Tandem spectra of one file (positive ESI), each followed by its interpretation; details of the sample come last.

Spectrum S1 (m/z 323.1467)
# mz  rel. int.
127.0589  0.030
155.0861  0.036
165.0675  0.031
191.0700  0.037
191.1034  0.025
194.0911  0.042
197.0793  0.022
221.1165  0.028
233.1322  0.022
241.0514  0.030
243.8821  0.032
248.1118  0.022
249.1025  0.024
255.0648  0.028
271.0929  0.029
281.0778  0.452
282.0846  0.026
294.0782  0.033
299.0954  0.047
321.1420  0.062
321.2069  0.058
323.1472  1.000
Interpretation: Ion formula probably C15H24NaO6+. A better scan would help confirm this. Elutes at 861 s.

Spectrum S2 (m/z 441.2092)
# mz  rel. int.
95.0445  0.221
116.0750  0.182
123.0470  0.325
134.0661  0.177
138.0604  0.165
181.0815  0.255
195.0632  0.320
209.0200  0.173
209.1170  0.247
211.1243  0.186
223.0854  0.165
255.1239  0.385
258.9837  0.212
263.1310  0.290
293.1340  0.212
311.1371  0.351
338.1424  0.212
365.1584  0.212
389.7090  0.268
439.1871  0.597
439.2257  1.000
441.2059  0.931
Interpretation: No confident match or formula. Elutes at 849 s.

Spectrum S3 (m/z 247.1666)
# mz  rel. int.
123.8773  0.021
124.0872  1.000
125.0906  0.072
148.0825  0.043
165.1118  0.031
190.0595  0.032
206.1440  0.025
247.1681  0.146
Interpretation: Composition C12H19N6+; not identified further. A better scan would help confirm this. Elutes at 877 s.
Assigned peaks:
  124.0872 C6H10N3+
  247.1681 C12H19N6+ precursor

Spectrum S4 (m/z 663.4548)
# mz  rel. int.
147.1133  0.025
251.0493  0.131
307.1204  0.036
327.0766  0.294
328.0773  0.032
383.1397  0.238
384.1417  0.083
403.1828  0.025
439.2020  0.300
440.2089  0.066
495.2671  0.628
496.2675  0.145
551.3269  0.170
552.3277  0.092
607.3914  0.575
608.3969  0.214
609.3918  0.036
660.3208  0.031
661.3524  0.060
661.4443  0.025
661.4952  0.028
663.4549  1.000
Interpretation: Likely Tris(2,4-di-tert-butylphenyl)phosphate, CC(C)(C)c1ccc(OP(=O)(Oc2ccc(C(C)(C)C)cc2C(C)(C)C)Oc2ccc(C(C)(C)C)cc2C(C)(C)C)c(C(C)(C)C)c1 (C42H63O4P, [M+H]+). Likely class: Organic phosphoric acids and derivatives. Elutes at 847 s.
Chance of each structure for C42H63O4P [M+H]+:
  Tris(2,4-di-tert-butylphenyl)phosphate, CC(C)(C)c1ccc(OP(=O)(Oc2ccc(C(C)(C)C)cc2C(C)(C)C)Oc2ccc(C(C)(C)C)cc2C(C)(C)C)c(C(C)(C)C)c1: 0.80
  other: 0.20
Assigned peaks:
  383.1397 C22H24O4P+
  495.2671 C30H40O4P+
  607.3914 C38H56O4P+ (C4H8 lost)
  663.4549 C42H64O4P+ precursor

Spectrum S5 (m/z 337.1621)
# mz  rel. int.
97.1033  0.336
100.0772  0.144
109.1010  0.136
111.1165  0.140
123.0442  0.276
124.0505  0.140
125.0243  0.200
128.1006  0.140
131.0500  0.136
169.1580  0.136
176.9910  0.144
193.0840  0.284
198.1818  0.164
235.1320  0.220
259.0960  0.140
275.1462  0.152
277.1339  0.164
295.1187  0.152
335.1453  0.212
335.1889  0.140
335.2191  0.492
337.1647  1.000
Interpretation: Low-mass fragments fit 124.0505 C5H6N3O+, 123.0442 C7H7O2+, 111.1165 C8H15+, 109.1010 C8H13+. Elutes at 861 s.

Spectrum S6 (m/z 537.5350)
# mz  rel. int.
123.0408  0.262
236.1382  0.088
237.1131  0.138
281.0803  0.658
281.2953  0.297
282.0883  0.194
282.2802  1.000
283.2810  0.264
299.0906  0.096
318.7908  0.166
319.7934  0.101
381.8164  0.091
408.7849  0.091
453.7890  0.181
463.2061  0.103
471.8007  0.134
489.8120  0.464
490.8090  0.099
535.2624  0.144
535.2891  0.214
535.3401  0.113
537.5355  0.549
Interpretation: Ion formula probably C34H69N2O2+. A better scan would help confirm this. Some main peaks are unassigned, so the spectrum may be mixed. Elutes at 860 s.

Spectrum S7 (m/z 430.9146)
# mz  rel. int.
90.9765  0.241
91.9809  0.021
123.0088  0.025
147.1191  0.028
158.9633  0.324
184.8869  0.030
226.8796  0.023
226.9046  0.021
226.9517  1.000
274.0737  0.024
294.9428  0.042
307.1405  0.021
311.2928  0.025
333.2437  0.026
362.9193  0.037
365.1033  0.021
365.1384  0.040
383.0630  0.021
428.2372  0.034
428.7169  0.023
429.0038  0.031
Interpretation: Reads as inorganic or metal-containing ion. Elutes at 876 s.

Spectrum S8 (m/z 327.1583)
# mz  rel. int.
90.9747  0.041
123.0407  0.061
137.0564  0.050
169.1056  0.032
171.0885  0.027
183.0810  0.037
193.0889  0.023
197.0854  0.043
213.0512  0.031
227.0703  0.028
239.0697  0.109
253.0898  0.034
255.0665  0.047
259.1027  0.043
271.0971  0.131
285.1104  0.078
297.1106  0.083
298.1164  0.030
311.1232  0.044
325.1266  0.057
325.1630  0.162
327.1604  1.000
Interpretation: Composition C20H23O4+; not identified further. A better scan would help confirm this. Elutes at 868 s.

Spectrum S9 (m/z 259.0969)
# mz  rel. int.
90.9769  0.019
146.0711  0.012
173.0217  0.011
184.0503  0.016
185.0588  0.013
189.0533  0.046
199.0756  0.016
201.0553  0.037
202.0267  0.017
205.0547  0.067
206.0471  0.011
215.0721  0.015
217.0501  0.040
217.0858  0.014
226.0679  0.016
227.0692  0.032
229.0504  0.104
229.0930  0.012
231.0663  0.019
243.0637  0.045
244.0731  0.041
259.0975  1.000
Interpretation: Composition C15H15O4+; not identified further. A better scan would help confirm this. Elutes at 856 s.

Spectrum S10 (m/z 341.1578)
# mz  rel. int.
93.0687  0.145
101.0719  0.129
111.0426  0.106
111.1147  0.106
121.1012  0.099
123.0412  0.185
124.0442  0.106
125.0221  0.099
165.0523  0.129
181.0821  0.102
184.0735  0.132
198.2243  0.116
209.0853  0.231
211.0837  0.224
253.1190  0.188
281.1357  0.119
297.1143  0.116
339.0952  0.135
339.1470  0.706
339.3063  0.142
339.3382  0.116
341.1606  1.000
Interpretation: Precursor loses C2H4O2 to 281.1357. Low-mass fragments fit 121.1012 C9H13+. Elutes at 856 s.

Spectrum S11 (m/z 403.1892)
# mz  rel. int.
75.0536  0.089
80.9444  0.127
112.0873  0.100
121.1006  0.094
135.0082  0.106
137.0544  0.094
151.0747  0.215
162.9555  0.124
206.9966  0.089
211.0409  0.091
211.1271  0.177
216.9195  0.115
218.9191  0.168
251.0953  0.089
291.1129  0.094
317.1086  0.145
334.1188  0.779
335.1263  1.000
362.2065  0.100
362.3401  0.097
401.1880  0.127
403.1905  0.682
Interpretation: Ion formula probably C24H28NaO4+. Elutes at 874 s.
Assigned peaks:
  121.1006 C9H13+
  151.0747 C9H11O2+
  334.1188 C19H19NaO4+•
  335.1263 C19H20NaO4+ (C5H8 lost)
  403.1905 C24H28NaO4+ precursor

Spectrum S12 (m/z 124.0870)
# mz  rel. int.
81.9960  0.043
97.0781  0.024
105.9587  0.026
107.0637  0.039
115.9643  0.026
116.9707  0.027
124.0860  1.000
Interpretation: Likely formula C6H9N3 ([M+H]+, ion C6H10N3+). Elutes at 866 s.

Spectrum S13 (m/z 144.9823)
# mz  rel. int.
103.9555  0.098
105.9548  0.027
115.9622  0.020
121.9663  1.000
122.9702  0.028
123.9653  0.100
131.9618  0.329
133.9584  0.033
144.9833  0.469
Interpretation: Reads as inorganic or metal-containing ion. Elutes at 850 s.

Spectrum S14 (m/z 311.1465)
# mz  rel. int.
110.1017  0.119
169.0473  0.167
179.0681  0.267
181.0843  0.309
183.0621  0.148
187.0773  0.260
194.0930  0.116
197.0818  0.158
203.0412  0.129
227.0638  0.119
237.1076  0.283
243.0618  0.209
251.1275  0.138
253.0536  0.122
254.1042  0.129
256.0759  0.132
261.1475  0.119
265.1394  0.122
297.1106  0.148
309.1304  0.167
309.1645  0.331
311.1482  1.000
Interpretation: Ion formula probably C14H24NaO6+. A better scan would help confirm this. Elutes at 848 s.

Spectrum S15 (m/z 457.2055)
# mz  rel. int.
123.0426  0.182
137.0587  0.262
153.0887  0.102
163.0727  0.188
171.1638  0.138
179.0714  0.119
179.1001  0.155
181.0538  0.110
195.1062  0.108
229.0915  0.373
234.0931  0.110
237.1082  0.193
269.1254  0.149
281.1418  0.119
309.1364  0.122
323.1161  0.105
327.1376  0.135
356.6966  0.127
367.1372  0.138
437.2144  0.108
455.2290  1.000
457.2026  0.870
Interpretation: Ion formula probably C20H34NaO10+. The call may need more than this one scan. Elutes at 857 s.

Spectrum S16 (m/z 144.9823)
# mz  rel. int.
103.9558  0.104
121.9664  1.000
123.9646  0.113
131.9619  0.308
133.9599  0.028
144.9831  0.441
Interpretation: Reads as inorganic or metal-containing ion. Elutes at 873 s.

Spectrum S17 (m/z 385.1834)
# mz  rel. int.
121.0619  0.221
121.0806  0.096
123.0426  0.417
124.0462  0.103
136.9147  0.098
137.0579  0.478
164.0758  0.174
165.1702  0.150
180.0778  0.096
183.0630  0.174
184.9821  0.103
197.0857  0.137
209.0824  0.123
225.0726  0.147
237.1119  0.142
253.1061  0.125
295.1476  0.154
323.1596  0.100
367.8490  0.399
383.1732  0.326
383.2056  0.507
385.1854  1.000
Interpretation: Not annotated. Elutes at 868 s.

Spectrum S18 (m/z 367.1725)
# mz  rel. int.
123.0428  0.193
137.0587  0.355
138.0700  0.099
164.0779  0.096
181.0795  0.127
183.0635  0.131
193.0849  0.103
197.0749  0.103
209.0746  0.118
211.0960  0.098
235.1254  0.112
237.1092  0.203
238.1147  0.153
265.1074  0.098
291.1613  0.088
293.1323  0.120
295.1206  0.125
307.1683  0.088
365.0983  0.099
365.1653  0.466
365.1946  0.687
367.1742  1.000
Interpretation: Ion formula probably C17H28NaO7+. The call may need more than this one scan. Elutes at 858 s.

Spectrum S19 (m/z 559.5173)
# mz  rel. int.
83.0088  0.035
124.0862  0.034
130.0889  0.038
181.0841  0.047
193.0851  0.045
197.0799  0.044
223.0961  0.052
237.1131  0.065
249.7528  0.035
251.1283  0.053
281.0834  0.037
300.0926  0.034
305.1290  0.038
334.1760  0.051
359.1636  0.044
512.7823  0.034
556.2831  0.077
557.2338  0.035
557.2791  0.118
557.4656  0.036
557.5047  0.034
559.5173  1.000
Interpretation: Ion formula probably C34H68N2NaO2+. This ion alone may not settle the call. Elutes at 863 s.

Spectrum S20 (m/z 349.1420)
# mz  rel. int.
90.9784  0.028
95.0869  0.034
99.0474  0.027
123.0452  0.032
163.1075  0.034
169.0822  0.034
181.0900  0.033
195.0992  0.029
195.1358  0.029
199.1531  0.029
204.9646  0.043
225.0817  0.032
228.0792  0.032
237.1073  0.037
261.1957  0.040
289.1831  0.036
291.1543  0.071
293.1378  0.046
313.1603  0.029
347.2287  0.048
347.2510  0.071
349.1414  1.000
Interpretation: Ion formula probably C20H22NaO4+. Elutes at 845 s.

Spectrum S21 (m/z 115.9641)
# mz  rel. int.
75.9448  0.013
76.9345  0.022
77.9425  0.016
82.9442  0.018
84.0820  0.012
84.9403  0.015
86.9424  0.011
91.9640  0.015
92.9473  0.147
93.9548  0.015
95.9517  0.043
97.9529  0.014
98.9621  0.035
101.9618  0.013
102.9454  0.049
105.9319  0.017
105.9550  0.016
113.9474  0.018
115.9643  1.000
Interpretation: Reads as inorganic or metal-containing ion. Elutes at 879 s.

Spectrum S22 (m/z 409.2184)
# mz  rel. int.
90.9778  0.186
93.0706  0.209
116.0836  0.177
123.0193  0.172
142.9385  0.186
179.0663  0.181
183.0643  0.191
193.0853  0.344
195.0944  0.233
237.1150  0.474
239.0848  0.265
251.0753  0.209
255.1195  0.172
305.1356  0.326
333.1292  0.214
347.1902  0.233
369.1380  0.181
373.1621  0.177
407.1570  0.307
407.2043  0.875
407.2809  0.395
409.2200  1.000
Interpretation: Low-mass fragments fit 123.0193 C5H3N2O2+, 93.0706 C7H9+. Elutes at 868 s.

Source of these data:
Sample origin: Citrus sinensis
Instrument: maXis 4G
Preparation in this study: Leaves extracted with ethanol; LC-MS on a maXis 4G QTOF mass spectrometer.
Material: leaf
Extract: ethanol
Method: maXis 4G LC-MS
Study: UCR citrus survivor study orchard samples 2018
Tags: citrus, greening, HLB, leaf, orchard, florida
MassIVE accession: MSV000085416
